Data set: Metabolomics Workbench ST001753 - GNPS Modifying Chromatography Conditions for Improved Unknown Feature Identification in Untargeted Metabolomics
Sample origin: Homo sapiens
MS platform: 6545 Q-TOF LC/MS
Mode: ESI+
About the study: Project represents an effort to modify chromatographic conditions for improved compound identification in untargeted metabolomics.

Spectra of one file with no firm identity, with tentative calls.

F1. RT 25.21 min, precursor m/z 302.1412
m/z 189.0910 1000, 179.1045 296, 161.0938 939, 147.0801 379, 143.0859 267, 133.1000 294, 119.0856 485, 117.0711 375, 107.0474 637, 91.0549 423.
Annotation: Ion formula probably C14H24NO4S+.

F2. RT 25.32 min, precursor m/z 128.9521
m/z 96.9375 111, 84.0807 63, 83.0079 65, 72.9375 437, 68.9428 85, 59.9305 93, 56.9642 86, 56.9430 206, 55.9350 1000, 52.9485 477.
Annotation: Reads as inorganic or metal-containing ion.

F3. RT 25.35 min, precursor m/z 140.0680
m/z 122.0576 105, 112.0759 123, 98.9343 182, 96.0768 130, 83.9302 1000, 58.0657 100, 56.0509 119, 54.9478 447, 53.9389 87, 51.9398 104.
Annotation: Reads as inorganic or metal-containing ion.

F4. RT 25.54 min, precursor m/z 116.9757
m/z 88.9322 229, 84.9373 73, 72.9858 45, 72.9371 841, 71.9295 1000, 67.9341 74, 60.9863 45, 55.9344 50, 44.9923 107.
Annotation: Reads as inorganic or metal-containing ion.

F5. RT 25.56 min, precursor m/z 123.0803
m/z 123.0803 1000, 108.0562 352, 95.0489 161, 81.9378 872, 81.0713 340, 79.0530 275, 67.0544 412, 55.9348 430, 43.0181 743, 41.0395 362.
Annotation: Ion C8H11O+, likely [M+H]+ of C8H10O; structure open.
Peak formulas, by exact mass: 41.0395 C3H5+ | 43.0181 C2H3O+ | 67.0544 C5H7+ | 95.0489 C6H7O+ | 108.0562 C7H8O+• | 123.0803 C8H11O+ (precursor)

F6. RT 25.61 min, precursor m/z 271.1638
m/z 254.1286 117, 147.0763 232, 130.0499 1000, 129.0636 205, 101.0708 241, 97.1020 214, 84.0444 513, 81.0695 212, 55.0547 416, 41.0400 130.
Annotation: Tentatively the lipid FA 8:1 amide of glutamine (C13H22N2O4, [M+H]+).
Peak formulas, by exact mass: 55.0547 C4H7+ | 81.0695 C6H9+ | 84.0444 C4H6NO+ | 101.0708 C4H9N2O+ | 130.0499 C5H8NO3+ | 147.0763 C5H11N2O3+

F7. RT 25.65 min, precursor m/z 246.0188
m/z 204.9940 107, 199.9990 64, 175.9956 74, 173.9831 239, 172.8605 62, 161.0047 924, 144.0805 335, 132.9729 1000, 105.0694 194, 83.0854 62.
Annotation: No annotation.

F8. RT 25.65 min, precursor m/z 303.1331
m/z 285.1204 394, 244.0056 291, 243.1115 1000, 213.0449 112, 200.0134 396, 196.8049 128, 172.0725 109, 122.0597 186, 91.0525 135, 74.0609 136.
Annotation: Ion C16H19N2O4+, likely [M+H]+ of C16H18N2O4; structure open.

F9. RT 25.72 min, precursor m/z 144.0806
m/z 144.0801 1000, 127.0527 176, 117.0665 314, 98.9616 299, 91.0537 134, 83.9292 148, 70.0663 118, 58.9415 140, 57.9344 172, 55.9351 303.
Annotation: Ion formula probably C10H10N+.

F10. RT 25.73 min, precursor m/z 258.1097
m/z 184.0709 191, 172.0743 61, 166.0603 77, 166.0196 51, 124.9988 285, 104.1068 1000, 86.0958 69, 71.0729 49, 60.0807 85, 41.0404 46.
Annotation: Fragments with one fitting formula: 104.1068 C5H14NO+, 86.0958 C5H12N+, 60.0807 C3H10N+. Ranked ion formulas (unconfirmed): C8H21NO6P+ (score 0.24, explains 42%). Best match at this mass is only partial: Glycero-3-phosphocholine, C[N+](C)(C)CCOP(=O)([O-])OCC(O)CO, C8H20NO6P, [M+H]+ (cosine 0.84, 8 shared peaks).

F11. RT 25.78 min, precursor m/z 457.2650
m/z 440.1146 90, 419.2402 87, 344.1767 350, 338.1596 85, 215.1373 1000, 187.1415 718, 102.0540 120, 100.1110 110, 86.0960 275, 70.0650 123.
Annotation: Ion formula probably C21H37N4O7+.

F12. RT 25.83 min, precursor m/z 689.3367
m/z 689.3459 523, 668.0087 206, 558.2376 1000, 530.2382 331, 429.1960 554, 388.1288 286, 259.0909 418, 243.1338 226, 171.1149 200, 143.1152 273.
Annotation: No confident match or formula.

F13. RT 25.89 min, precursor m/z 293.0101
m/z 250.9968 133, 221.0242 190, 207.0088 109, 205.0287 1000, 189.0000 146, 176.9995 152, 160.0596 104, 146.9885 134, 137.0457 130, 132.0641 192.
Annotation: Losses from the precursor: C3H2O3 to 207.0088.

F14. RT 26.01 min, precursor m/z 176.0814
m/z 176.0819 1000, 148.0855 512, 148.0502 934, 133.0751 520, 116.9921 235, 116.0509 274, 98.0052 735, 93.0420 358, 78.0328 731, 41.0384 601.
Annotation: Ion C9H10N3O+, likely [M+H]+ of C9H9N3O; structure open.
Peak formulas, by exact mass: 41.0384 C3H5+ | 78.0328 C5H4N+ | 133.0751 C8H9N2+ | 148.0502 C7H6N3O+ | 176.0819 C9H10N3O+ (precursor)

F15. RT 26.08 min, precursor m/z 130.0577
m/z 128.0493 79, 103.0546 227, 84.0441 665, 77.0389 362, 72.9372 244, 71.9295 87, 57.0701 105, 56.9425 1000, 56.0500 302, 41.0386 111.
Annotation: Fragments with one fitting formula: 57.0701 C4H9+, 56.0500 C3H6N+.

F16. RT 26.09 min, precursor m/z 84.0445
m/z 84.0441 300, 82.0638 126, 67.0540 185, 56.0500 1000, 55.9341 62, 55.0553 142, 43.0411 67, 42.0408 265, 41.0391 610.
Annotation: Ion formula probably C4H6NO+. The call may need more than this one scan.
Peak formulas, by exact mass: 41.0391 C3H5+ | 56.0500 C3H6N+ | 84.0441 C4H6NO+ (precursor)

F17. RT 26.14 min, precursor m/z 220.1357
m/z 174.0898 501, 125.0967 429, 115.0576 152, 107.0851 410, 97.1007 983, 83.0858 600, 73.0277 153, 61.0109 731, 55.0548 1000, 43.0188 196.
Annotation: Fragments with one fitting formula: 97.1007 C7H13+, 83.0858 C6H11+, 73.0277 C3H5O2+.

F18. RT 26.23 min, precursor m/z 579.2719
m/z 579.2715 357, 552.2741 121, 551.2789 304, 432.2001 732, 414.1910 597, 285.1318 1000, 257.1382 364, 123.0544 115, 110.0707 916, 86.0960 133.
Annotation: Fragments with one fitting formula: 110.0707 C5H8N3+, 86.0960 C5H12N+.

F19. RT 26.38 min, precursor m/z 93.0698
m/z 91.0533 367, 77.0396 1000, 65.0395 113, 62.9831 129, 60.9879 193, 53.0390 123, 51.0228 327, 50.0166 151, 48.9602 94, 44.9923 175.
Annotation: Ion formula probably C7H9+. The call may need more than this one scan.

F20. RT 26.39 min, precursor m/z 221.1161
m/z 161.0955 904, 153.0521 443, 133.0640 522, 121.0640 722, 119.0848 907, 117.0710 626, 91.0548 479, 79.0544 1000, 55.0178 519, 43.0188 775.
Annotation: Losses from the precursor: C2H4O2 to 161.0955. Fragments with one fitting formula: 119.0848 C9H11+, 79.0544 C6H7+, 55.0178 C3H3O+. Ranked ion formulas (unconfirmed): C13H17O3+ (score 0.15, explains 41%).

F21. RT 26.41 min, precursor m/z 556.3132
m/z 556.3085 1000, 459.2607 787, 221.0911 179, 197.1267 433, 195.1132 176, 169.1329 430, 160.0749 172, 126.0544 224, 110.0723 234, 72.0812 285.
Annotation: Fragments with one fitting formula: 126.0544 C6H8NO2+, 72.0812 C4H10N+.

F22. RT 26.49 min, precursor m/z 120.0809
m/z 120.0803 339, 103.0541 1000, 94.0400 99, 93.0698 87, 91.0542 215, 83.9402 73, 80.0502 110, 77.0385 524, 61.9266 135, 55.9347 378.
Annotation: Ion formula probably C8H10N+. A better scan would help confirm this.
Peak formulas, by exact mass: 77.0385 C6H5+ | 80.0502 C5H6N+ | 91.0542 C7H7+ | 93.0698 C7H9+ | 103.0541 C8H7+ | 120.0803 C8H10N+ (precursor)

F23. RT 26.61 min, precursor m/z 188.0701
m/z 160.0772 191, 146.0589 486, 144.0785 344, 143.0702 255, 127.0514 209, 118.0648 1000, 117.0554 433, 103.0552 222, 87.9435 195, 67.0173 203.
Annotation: The ion is C11H10NO2+.

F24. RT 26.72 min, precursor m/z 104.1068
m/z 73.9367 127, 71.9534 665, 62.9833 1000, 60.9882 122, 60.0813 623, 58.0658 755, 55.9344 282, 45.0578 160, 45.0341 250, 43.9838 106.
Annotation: The ion is C5H14NO+. Much of the strong signal is not assigned to this ion.

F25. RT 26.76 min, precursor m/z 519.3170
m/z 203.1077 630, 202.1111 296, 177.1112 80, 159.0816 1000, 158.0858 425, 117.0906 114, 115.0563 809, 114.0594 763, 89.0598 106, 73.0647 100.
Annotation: Fragments with one fitting formula: 117.0906 C6H13O2+, 89.0598 C4H9O2+, 73.0647 C4H9O+.

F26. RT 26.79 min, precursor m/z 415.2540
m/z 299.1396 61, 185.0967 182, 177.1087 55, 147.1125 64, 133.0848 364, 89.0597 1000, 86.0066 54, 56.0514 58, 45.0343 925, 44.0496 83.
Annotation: Fragments with one fitting formula: 147.1125 C6H15N2O2+, 89.0597 C4H9O2+, 44.0496 C2H6N+.

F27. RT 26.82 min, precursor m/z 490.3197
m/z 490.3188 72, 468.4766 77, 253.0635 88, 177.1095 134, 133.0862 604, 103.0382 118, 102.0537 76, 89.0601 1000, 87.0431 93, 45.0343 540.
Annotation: Fragments with one fitting formula: 133.0862 C6H13O3+, 103.0382 C4H7O3+, 89.0601 C4H9O2+.

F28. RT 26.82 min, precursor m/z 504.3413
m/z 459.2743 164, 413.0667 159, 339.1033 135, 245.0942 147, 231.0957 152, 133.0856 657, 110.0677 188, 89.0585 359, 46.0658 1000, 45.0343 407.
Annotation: Fragments with one fitting formula: 133.0856 C6H13O3+.

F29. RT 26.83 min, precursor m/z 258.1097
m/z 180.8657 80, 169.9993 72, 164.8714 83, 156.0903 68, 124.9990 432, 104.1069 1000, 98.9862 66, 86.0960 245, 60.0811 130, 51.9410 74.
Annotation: Fragments with one fitting formula: 104.1069 C5H14NO+, 86.0960 C5H12N+, 60.0811 C3H10N+. Ranked ion formulas (unconfirmed): C8H21NO6P+ (score 0.38, explains 48%). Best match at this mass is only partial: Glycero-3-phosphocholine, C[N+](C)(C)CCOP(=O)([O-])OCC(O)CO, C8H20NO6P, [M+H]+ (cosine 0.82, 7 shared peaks).

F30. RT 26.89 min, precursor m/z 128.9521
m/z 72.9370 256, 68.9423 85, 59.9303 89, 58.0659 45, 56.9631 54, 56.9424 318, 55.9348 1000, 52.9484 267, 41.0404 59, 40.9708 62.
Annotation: Reads as inorganic or metal-containing ion.
